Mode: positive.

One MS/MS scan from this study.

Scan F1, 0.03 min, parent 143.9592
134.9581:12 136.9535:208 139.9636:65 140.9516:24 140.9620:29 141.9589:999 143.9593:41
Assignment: Likely inorganic or metal-containing ion. Confidence 0.80.
